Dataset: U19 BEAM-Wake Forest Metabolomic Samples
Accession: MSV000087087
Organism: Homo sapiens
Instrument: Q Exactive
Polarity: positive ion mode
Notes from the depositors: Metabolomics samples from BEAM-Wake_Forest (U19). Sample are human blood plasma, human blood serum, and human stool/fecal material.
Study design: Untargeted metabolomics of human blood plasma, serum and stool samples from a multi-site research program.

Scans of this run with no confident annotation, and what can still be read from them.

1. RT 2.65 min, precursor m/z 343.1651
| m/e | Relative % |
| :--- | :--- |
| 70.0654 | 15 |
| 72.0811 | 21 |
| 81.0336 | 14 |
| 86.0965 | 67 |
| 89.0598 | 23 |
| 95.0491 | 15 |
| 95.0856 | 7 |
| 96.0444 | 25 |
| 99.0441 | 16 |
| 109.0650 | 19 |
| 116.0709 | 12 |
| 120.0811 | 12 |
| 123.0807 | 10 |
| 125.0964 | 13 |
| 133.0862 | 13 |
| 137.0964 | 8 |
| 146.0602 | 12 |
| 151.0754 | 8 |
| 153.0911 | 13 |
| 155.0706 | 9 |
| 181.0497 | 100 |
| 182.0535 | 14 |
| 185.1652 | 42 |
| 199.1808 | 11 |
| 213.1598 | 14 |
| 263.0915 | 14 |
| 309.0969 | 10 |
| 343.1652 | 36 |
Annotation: Ranked ion formulas (unconfirmed): C19H23N2O4+, score 0.77. If right, neutral C19H22N2O4, [M+H]+. Under C19H23N2O4+: main product ions: 181.0497 C9H9O4+, 155.0706 C8H11O3+, 153.0911 C9H13O2+, 151.0754 C9H11O2+, 146.0602 C9H8NO+, 137.0964 C9H13O+, 125.0964 C8H13O+, 123.0807 C8H11O+, 120.0811 C8H10N+, 116.0709 C5H10NO2+, 109.0650 C7H9O+, 99.0441 C5H7O2+, 96.0444 C5H6NO+, 95.0856 C7H11+, 95.0491 C6H7O+, 86.0965 C5H12N+, 81.0336 C5H5O+, 72.0811 C4H10N+, 70.0654 C4H8N+.

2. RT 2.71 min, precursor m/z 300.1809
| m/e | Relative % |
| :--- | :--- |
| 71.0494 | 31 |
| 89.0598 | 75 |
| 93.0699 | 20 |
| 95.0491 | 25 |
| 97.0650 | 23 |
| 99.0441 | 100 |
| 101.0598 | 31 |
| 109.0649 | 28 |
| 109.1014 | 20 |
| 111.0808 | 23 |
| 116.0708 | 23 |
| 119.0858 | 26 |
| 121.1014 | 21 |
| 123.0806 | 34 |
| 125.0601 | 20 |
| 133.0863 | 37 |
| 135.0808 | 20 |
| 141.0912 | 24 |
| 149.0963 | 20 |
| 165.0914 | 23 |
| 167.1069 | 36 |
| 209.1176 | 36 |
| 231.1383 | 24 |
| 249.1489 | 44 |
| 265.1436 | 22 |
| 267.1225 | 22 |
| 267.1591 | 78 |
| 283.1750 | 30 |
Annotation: Best ion formula, uncertain: C15H26NO5+.
Assigned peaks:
71.0494: C4H7O+
89.0598: C4H9O2+
93.0699: C7H9+
95.0491: C6H7O+
97.0650: C6H9O+
99.0441: C5H7O2+
101.0598: C5H9O2+
109.0649: C7H9O+
109.1014: C8H13+
111.0808: C7H11O+
119.0858: C9H11+
121.1014: C9H13+
123.0806: C8H11O+
125.0601: C7H9O2+
133.0863: C6H13O3+
135.0808: C9H11O+
141.0912: C8H13O2+
149.0963: C10H13O+
165.0914: C10H13O2+
167.1069: C10H15O2+
209.1176: C12H17O3+ (C3H9NO2 lost)
265.1436: C15H21O4+ (H2O + NH3 lost)

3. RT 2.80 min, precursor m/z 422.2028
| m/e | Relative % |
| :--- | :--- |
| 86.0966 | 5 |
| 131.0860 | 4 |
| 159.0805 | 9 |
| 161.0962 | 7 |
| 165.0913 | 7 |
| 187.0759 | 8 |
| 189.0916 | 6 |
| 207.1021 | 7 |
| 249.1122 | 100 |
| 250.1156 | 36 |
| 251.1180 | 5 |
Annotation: Ion formula C18H32NO10+; adduct and structure open. This scan alone may not settle the call. Some main peaks are unassigned, so the spectrum may be mixed.

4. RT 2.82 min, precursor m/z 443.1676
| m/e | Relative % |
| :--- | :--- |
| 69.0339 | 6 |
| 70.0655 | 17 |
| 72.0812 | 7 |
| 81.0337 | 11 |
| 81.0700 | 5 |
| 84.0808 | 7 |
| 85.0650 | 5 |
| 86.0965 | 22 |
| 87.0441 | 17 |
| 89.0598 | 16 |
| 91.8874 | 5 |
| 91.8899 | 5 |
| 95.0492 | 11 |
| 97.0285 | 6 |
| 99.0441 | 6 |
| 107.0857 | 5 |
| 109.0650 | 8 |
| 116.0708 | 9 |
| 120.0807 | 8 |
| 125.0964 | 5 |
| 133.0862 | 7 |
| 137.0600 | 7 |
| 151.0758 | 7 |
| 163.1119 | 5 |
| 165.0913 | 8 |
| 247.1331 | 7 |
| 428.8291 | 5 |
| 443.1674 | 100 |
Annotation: Small ions: 163.1119 C11H15O+, 151.0758 C9H11O2+, 137.0600 C8H9O2+, 133.0862 C6H13O3+, 125.0964 C8H13O+, 120.0807 C8H10N+, 116.0708 C5H10NO2+, 109.0650 C7H9O+, 107.0857 C8H11+, 99.0441 C5H7O2+, 97.0285 C5H5O2+, 95.0492 C6H7O+, 89.0598 C4H9O2+, 87.0441 C4H7O2+, 86.0965 C5H12N+, 85.0650 C5H9O+, 84.0808 C5H10N+, 81.0700 C6H9+, 81.0337 C5H5O+, 72.0812 C4H10N+, 70.0655 C4H8N+, 69.0339 C4H5O+.

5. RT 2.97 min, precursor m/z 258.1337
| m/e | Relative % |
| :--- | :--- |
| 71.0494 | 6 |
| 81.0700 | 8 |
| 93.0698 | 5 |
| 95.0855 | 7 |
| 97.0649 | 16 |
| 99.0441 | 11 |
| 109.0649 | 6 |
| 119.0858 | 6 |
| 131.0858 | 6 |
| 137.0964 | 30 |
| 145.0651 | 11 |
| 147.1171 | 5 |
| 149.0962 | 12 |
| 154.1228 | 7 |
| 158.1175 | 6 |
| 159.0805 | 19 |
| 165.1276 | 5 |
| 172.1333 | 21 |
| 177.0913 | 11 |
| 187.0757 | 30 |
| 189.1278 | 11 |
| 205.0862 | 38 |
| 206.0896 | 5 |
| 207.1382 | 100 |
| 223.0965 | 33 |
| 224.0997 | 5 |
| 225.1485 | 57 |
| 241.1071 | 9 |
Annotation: Best ion formula, uncertain: C12H20NO5+.
Assigned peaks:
71.0494: C4H7O+
81.0700: C6H9+
93.0698: C7H9+
95.0855: C7H11+
97.0649: C6H9O+
99.0441: C5H7O2+
109.0649: C7H9O+
119.0858: C9H11+
131.0858: C10H11+
137.0964: C9H13O+
145.0651: C10H9O+
147.1171: C11H15+
149.0962: C10H13O+
154.1228: C9H16NO+
158.1175: C8H16NO2+
159.0805: C11H11O+ (CH9NO4 lost)
165.1276: C11H17O+ (CH3NO4 lost)
172.1333: C9H18NO2+ (C3H2O3 lost)
177.0913: C11H13O2+ (CH7NO3 lost)
187.0757: C12H11O2+ (H9NO3 lost)
205.0862: C12H13O3+ (2 H2O + NH3 lost)
223.0965: C12H15O4+ (H2O + NH3 lost)
241.1071: C12H17O5+ (NH3 lost)

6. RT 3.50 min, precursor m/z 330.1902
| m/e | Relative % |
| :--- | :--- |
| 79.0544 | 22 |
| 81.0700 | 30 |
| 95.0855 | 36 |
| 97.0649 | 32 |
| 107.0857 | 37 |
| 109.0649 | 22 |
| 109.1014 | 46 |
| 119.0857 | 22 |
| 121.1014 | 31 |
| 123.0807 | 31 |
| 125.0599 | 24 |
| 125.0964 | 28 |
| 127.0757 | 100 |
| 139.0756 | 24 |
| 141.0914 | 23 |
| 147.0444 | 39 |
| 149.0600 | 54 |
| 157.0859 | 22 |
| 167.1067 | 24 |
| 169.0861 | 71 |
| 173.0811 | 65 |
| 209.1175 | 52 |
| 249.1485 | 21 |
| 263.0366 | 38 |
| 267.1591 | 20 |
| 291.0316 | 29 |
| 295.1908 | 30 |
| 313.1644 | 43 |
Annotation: Likely formula C16H24O6 ([M+NH4]+, ion C16H28NO6+).
Assigned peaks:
79.0544: C6H7+
81.0700: C6H9+
95.0855: C7H11+
97.0649: C6H9O+
107.0857: C8H11+
109.0649: C7H9O+
109.1014: C8H13+
119.0857: C9H11+
121.1014: C9H13+
123.0807: C8H11O+
125.0599: C7H9O2+
125.0964: C8H13O+
127.0757: C7H11O2+
139.0756: C8H11O2+
141.0914: C8H13O2+
147.0444: C9H7O2+
149.0600: C9H9O2+
157.0859: C8H13O3+
167.1067: C10H15O2+
169.0861: C9H13O3+
173.0811: C8H13O4+
209.1175: C12H17O3+
249.1485: C15H21O3+ (CH7NO3 lost)
267.1591: C15H23O4+ (CH5NO2 lost)
313.1644: C16H25O6+ (NH3 lost)

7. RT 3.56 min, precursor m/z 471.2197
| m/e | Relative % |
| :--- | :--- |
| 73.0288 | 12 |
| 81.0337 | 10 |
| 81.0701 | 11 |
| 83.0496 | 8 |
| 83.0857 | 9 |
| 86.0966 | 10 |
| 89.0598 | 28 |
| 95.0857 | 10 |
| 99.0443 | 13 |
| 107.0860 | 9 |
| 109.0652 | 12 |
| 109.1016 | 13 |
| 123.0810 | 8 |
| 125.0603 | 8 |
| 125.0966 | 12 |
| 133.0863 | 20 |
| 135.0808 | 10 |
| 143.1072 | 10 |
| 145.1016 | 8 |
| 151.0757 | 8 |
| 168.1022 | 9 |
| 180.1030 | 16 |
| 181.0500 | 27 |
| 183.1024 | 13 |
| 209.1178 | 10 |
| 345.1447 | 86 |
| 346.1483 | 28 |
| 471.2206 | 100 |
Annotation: Small ions: 168.1022 C9H14NO2+, 151.0757 C9H11O2+, 145.1016 C11H13+, 143.1072 C8H15O2+, 135.0808 C9H11O+, 133.0863 C6H13O3+, 125.0966 C8H13O+, 125.0603 C7H9O2+, 123.0810 C8H11O+, 109.1016 C8H13+, 109.0652 C7H9O+, 107.0860 C8H11+, 99.0443 C5H7O2+, 95.0857 C7H11+, 89.0598 C4H9O2+, 86.0966 C5H12N+, 83.0857 C6H11+, 83.0496 C5H7O+, 81.0701 C6H9+, 81.0337 C5H5O+, 73.0288 C3H5O2+.

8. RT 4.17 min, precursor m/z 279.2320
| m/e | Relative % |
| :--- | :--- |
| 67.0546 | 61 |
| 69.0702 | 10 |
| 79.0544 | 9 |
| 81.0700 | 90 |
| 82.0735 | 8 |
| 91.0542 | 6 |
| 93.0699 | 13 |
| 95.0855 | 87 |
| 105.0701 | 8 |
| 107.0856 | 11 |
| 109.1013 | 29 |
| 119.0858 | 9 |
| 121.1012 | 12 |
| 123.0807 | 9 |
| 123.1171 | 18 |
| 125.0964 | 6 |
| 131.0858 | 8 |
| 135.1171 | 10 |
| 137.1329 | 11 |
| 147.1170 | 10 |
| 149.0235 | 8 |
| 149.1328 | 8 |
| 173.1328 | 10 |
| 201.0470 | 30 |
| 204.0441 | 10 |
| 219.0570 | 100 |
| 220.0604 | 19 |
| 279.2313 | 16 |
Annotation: Ion formula C18H31O2+; adduct and structure open.
Assigned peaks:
67.0546: C5H7+
69.0702: C5H9+
79.0544: C6H7+
81.0700: C6H9+
91.0542: C7H7+
93.0699: C7H9+
95.0855: C7H11+
105.0701: C8H9+
107.0856: C8H11+
109.1013: C8H13+
119.0858: C9H11+
121.1012: C9H13+
123.0807: C8H11O+
123.1171: C9H15+
125.0964: C8H13O+
131.0858: C10H11+
135.1171: C10H15+
137.1329: C10H17+
147.1170: C11H15+
149.1328: C11H17+
279.2313: precursor

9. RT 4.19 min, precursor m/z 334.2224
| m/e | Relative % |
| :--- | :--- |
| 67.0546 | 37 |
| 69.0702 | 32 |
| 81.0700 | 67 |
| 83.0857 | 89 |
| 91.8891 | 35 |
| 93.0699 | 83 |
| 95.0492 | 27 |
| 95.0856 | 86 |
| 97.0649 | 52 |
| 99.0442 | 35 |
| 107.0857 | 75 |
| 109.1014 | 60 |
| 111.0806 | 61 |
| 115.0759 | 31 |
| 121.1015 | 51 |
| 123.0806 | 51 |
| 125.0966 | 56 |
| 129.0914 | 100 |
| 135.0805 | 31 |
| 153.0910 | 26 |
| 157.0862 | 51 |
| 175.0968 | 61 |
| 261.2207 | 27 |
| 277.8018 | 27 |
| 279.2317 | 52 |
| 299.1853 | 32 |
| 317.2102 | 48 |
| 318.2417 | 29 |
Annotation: Best ion formula, uncertain: C16H32NO6+.
Assigned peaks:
67.0546: C5H7+
69.0702: C5H9+
81.0700: C6H9+
83.0857: C6H11+
93.0699: C7H9+
95.0492: C6H7O+
95.0856: C7H11+
97.0649: C6H9O+
99.0442: C5H7O2+
107.0857: C8H11+
109.1014: C8H13+
111.0806: C7H11O+
115.0759: C6H11O2+
121.1015: C9H13+
123.0806: C8H11O+
125.0966: C8H13O+
129.0914: C7H13O2+
135.0805: C9H11O+
153.0910: C9H13O2+
157.0862: C8H13O3+
175.0968: C8H15O4+
299.1853: C16H27O5+ (H2O + NH3 lost)

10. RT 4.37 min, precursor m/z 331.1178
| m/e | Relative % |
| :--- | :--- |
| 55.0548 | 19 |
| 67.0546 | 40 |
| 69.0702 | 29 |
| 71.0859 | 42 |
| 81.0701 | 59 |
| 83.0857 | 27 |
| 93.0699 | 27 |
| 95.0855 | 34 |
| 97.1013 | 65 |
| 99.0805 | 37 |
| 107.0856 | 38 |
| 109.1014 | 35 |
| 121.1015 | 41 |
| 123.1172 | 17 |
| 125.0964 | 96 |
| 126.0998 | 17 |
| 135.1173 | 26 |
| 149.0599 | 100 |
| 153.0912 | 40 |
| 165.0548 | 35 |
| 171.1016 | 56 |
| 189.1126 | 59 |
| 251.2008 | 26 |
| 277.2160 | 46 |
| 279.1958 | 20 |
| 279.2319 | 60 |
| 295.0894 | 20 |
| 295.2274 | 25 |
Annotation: Likely formula C18H18O6 ([M+H]+, ion C18H19O6+).
Assigned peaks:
55.0548: C4H7+
67.0546: C5H7+
69.0702: C5H9+
71.0859: C5H11+
81.0701: C6H9+
83.0857: C6H11+
93.0699: C7H9+
95.0855: C7H11+
97.1013: C7H13+
99.0805: C6H11O+
107.0856: C8H11+
109.1014: C8H13+
121.1015: C9H13+
125.0964: C8H13O+
135.1173: C10H15+
149.0599: C9H9O2+
153.0912: C9H13O2+
165.0548: C9H9O3+

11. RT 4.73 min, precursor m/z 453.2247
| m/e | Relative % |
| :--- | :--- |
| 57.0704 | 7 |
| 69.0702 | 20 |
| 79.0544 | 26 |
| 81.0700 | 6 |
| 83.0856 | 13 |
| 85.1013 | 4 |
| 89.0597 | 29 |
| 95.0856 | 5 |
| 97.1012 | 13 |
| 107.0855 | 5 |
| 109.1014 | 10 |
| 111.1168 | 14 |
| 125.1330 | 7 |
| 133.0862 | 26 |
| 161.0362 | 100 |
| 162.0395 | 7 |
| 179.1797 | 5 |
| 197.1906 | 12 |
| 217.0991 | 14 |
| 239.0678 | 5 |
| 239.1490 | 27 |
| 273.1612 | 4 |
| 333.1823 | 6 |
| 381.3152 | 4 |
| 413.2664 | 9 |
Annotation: Small ions: 133.0862 C6H13O3+, 125.1330 C9H17+, 111.1168 C8H15+, 109.1014 C8H13+, 107.0855 C8H11+, 97.1012 C7H13+, 95.0856 C7H11+, 89.0597 C4H9O2+, 83.0856 C6H11+, 81.0700 C6H9+, 79.0544 C6H7+, 69.0702 C5H9+, 57.0704 C4H9+. Ranked ion formulas (unconfirmed): C20H38O9P+, score 0.42; C25H34NaO6+, score 0.10.

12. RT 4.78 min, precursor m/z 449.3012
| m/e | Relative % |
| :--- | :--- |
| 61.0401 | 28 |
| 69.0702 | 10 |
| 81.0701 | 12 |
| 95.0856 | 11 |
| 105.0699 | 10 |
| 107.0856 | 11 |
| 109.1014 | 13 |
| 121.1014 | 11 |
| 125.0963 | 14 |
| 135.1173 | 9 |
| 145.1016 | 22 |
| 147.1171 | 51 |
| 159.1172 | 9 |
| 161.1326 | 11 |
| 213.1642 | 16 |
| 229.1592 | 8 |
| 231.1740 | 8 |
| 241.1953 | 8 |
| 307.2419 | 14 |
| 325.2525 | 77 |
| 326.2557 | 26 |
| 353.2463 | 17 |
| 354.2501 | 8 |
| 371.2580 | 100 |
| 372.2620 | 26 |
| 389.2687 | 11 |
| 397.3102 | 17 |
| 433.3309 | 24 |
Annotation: Ranked ion formulas (unconfirmed): C25H41N2O5+, score 0.69. Under C25H41N2O5+: fragments: 389.2687 C24H37O4+, 371.2580 C24H35O3+, 325.2525 C23H33O+, 307.2419 C23H31+, 241.1953 C18H25+, 231.1740 C16H23O+, 229.1592 C16H21O+, 213.1642 C16H21+, 161.1326 C12H17+, 159.1172 C12H15+, 147.1171 C11H15+, 145.1016 C11H13+, 135.1173 C10H15+, 125.0963 C8H13O+, 121.1014 C9H13+, 109.1014 C8H13+, 107.0856 C8H11+, 105.0699 C8H9+, 95.0856 C7H11+, 81.0701 C6H9+, 69.0702 C5H9+.

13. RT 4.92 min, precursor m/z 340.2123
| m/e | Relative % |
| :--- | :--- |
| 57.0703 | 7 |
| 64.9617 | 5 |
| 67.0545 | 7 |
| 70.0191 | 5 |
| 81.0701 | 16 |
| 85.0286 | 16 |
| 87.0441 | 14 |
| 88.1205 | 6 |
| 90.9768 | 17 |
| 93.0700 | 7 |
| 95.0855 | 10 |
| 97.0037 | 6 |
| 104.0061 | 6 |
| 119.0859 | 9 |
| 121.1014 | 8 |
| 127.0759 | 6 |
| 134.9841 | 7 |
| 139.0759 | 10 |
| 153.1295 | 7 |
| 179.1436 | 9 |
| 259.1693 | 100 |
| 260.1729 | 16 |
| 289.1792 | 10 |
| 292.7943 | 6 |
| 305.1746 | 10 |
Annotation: Best ion formula, uncertain: C18H30NO5+.
Assigned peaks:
57.0703: C4H9+
67.0545: C5H7+
81.0701: C6H9+
85.0286: C4H5O2+
87.0441: C4H7O2+
93.0700: C7H9+
95.0855: C7H11+
119.0859: C9H11+
121.1014: C9H13+
127.0759: C7H11O2+
139.0759: C8H11O2+
179.1436: C12H19O+
259.1693: C17H23O2+ (CH7NO3 lost)
305.1746: C18H25O4+ (H2O + NH3 lost)

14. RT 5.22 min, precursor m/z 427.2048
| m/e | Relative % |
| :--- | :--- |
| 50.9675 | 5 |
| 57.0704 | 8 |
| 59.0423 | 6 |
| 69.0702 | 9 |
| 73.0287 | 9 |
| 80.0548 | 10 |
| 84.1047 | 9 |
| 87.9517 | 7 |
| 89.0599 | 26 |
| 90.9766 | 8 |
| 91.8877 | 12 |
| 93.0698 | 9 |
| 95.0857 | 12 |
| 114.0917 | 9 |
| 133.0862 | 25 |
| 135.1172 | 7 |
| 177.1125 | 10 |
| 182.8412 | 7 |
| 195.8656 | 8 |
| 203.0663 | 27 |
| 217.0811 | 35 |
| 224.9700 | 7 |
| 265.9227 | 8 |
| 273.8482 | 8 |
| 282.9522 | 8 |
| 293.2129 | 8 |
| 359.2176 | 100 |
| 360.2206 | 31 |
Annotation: Small ions: 135.1172 C10H15+, 133.0862 C6H13O3+, 114.0917 C6H12NO+, 95.0857 C7H11+, 93.0698 C7H9+, 89.0599 C4H9O2+, 73.0287 C3H5O2+, 69.0702 C5H9+, 57.0704 C4H9+.

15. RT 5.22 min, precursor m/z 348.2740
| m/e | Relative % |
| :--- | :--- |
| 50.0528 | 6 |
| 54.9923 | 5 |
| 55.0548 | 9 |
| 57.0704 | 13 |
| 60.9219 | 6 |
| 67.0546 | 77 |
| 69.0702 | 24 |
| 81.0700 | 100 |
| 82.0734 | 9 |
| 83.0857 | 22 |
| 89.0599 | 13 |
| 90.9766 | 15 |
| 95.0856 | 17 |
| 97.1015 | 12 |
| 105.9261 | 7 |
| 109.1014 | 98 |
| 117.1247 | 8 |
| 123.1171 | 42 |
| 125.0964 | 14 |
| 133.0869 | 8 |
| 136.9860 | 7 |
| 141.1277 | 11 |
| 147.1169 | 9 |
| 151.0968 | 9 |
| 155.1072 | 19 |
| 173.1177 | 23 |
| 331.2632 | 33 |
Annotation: Likely formula C18H34O5 ([M+NH4]+, ion C18H38NO5+).
Assigned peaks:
55.0548: C4H7+
57.0704: C4H9+
67.0546: C5H7+
69.0702: C5H9+
81.0700: C6H9+
83.0857: C6H11+
95.0856: C7H11+
97.1015: C7H13+
109.1014: C8H13+
123.1171: C9H15+
125.0964: C8H13O+
141.1277: C9H17O+
147.1169: C11H15+
151.0968: C6H15O4+
155.1072: C9H15O2+
173.1177: C9H17O3+

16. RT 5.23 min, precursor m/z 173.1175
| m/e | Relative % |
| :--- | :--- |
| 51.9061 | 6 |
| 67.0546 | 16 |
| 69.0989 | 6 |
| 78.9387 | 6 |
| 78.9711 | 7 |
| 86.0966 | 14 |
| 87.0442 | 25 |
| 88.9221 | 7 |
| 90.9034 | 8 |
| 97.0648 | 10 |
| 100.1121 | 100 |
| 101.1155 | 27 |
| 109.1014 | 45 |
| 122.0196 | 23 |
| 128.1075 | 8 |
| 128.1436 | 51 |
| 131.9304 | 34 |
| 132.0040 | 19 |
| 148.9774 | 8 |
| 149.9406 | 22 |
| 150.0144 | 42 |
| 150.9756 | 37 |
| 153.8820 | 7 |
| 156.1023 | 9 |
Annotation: Precursor loses CH2O2 + H2O to 109.1014. Small ions: 128.1075 C7H14NO+, 109.1014 C8H13+, 100.1121 C6H14N+, 97.0648 C6H9O+, 87.0442 C4H7O2+, 67.0546 C5H7+.

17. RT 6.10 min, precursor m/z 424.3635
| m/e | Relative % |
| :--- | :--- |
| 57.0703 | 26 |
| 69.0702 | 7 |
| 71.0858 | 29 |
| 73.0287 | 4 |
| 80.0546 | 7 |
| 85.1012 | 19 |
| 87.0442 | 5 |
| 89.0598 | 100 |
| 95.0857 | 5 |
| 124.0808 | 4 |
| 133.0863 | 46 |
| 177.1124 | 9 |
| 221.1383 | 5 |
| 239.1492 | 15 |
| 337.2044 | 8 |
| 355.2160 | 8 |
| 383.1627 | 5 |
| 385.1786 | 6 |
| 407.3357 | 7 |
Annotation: [M+NH4]+ of C22H46O6; a weak lead is Laureth-5, CCCCCCCCCCCCOCCOCCOCCOCCOCCO or something close to it.
Candidates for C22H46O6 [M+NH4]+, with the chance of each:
Laureth-5, CCCCCCCCCCCCOCCOCCOCCOCCOCCO (0.67)
CCCCCC(C)CCCCCOCCOCCOCCOCCOCCO (0.07)
CCCCCCCCC(C)CCOCCOCCOCCOCCOCCO (0.06)
CCCCCCC(C)CCCCOCCOCCOCCOCCOCCO (0.03)
none of these (0.17)
Assigned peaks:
57.0703: C4H9+
69.0702: C5H9+
71.0858: C5H11+
73.0287: C3H5O2+
85.1012: C6H13+
87.0442: C4H7O2+
95.0857: C7H11+
239.1492: C10H23O6+

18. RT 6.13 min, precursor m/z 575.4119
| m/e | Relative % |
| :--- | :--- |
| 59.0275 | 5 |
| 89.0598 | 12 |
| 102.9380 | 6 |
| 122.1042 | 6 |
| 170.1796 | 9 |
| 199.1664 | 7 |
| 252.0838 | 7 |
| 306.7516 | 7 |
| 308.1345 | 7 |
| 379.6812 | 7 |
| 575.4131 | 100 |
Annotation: Best ion formula, uncertain: C29H60NaO9+. This ion alone may not settle the call.

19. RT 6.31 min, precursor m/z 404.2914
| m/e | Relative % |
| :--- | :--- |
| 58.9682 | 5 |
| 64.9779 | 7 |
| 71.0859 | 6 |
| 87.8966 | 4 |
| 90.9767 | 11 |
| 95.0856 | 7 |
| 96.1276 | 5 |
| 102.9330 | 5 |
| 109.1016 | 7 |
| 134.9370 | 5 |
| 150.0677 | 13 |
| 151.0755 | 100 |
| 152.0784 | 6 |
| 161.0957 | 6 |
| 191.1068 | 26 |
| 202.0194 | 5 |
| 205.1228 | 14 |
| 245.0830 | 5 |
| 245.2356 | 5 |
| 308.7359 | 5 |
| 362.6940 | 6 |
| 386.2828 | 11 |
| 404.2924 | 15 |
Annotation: Small ions: 109.1016 C8H13+, 95.0856 C7H11+, 71.0859 C5H11+. Ranked ion formulas (unconfirmed): C23H38N3O3+, score 0.48; C21H43NO4P+, score 0.11.
